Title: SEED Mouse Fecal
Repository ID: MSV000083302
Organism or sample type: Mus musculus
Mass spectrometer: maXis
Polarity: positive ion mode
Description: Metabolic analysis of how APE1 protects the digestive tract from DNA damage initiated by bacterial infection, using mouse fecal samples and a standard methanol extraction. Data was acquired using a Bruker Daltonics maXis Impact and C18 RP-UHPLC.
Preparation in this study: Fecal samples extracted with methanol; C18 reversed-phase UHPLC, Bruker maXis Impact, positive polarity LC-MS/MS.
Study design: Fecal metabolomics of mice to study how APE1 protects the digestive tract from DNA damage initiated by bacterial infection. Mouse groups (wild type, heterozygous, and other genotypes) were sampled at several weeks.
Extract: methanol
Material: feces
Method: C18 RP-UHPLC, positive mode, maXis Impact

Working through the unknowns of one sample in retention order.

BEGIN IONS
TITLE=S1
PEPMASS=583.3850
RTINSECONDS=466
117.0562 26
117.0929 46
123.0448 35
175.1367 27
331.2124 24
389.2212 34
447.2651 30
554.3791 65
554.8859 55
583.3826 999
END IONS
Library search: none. Formula: undetermined.

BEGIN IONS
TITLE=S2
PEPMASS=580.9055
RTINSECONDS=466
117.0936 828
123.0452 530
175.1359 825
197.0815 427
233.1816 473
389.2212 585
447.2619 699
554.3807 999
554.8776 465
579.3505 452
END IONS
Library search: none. Formula: undetermined. Fragments with one fitting formula: 123.0452 C7H7O2+.

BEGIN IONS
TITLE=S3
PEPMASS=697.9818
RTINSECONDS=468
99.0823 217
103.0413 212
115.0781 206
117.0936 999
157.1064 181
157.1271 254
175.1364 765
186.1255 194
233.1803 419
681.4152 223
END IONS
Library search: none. Formula: undetermined.

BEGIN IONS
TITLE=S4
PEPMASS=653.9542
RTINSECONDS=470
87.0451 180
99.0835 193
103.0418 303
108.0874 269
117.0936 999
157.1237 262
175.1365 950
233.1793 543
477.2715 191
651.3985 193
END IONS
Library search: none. Formula: undetermined. Fragments with one fitting formula: 157.1237 C9H17O2+, 87.0451 C4H7O2+.

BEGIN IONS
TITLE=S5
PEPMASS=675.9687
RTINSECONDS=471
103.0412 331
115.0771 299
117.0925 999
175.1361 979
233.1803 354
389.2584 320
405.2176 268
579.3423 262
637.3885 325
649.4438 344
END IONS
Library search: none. Formula: undetermined. Fragments with one fitting formula: 117.0925 C6H13O2+.

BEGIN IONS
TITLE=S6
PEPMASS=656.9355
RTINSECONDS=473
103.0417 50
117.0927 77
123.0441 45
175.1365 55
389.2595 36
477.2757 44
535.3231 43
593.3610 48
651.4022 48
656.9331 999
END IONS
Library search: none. Formula: undetermined. Fragments with one fitting formula: 117.0927 C6H13O2+.

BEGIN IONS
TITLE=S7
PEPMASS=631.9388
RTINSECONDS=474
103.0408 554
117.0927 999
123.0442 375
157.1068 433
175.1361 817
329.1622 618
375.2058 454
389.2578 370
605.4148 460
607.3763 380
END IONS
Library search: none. Formula: undetermined. Fragments with one fitting formula: 117.0927 C6H13O2+.

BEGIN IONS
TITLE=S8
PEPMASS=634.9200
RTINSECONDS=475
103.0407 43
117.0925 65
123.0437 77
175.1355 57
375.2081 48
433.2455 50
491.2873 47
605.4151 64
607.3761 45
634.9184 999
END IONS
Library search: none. Formula: undetermined. Fragments with one fitting formula: 117.0925 C6H13O2+.

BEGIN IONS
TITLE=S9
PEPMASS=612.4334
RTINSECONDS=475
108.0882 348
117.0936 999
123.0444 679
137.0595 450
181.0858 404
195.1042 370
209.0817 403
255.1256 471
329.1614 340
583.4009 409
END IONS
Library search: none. Formula: undetermined.

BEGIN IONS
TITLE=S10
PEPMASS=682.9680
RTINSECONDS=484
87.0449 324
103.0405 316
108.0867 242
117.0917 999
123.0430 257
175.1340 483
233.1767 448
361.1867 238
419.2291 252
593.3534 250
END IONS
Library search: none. Formula: undetermined. Fragments with one fitting formula: 87.0449 C4H7O2+.

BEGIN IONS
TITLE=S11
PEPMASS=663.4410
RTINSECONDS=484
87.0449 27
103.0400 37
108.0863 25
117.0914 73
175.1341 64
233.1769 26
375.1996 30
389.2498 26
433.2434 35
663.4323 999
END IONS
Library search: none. Formula: undetermined. Fragments with one fitting formula: 103.0400 C4H7O3+, 87.0449 C4H7O2+.

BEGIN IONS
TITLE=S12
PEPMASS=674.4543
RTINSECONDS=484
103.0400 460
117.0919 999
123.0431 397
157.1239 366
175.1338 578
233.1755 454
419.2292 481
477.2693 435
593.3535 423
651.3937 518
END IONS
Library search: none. Formula: undetermined. Fragments with one fitting formula: 157.1239 C9H17O2+, 103.0400 C4H7O3+.

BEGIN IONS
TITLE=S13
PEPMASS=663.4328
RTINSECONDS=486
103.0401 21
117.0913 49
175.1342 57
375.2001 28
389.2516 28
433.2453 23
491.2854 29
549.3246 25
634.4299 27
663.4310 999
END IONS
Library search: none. Formula: undetermined. Fragments with one fitting formula: 103.0401 C4H7O3+.

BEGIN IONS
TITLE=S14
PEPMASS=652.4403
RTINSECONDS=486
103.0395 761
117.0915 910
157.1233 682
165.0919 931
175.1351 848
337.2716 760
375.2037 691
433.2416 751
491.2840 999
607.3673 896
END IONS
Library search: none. Formula: undetermined. Fragments with one fitting formula: 103.0395 C4H7O3+.

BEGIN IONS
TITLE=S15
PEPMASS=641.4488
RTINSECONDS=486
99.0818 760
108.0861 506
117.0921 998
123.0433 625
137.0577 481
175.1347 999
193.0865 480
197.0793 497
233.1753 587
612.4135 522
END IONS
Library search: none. Formula: undetermined. Fragments with one fitting formula: 117.0921 C6H13O2+, 99.0818 C6H11O+.

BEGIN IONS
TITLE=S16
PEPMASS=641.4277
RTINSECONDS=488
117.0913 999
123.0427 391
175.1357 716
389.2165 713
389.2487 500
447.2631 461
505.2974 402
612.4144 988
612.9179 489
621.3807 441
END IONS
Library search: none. Formula: undetermined.

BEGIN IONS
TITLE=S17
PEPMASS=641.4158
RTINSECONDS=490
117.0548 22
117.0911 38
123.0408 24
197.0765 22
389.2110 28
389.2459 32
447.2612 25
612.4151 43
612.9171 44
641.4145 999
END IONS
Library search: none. Formula: undetermined. Fragments with one fitting formula: 117.0548 C5H9O3+.

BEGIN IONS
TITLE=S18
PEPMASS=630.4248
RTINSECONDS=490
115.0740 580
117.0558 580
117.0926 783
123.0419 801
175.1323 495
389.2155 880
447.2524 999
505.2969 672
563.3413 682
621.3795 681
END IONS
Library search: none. Formula: undetermined. Fragments with one fitting formula: 117.0926 C6H13O2+, 117.0558 C5H9O3+.

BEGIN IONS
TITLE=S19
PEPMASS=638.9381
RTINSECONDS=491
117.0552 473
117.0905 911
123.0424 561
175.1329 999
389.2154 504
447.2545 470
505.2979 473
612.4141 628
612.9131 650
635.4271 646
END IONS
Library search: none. Formula: undetermined. Fragments with one fitting formula: 117.0552 C5H9O3+.

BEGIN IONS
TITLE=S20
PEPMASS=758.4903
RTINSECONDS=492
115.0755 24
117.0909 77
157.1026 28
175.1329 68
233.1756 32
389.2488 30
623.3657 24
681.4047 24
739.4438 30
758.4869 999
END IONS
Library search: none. Formula: undetermined. Fragments with one fitting formula: 157.1026 C12H13+.

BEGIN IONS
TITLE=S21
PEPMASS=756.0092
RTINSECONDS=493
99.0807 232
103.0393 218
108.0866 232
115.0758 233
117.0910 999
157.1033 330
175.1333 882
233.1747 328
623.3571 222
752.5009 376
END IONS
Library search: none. Formula: undetermined. Fragments with one fitting formula: 103.0393 C4H7O3+.

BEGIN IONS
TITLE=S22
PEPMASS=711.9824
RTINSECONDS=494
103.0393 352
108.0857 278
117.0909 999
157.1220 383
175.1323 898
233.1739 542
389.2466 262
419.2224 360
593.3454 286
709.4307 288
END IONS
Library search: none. Formula: undetermined. Fragments with one fitting formula: 103.0393 C4H7O3+.

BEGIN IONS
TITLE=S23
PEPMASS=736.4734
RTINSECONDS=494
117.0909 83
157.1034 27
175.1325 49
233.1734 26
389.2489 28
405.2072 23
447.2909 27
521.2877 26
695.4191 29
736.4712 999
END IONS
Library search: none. Formula: undetermined.

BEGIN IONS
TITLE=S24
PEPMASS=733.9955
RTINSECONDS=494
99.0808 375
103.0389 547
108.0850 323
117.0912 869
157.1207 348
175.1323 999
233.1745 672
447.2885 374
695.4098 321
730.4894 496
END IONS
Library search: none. Formula: undetermined. Fragments with one fitting formula: 103.0389 C4H7O3+.

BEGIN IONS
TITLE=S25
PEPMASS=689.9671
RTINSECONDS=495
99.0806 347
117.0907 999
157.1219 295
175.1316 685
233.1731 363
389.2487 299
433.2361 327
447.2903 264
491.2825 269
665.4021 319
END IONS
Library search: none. Formula: undetermined.

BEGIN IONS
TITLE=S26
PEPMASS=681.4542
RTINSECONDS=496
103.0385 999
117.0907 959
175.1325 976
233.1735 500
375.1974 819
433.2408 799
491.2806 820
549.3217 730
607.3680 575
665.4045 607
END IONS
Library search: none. Formula: undetermined. Fragments with one fitting formula: 103.0385 C4H7O3+.

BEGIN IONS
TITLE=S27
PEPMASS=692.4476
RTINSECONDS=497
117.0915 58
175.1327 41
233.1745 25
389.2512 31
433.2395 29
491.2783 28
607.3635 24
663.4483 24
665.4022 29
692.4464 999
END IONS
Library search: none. Formula: undetermined.

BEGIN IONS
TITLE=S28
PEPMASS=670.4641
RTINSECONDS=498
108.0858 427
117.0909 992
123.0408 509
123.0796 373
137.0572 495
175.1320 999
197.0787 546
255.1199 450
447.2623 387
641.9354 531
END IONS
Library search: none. Formula: undetermined.

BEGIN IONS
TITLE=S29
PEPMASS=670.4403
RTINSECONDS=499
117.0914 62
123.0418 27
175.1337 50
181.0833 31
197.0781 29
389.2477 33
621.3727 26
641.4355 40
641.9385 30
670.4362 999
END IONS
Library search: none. Formula: undetermined.

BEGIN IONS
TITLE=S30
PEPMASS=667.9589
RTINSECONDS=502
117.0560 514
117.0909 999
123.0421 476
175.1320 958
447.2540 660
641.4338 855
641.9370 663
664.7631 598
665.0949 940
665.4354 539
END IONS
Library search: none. Formula: undetermined. Fragments with one fitting formula: 117.0560 C5H9O3+.
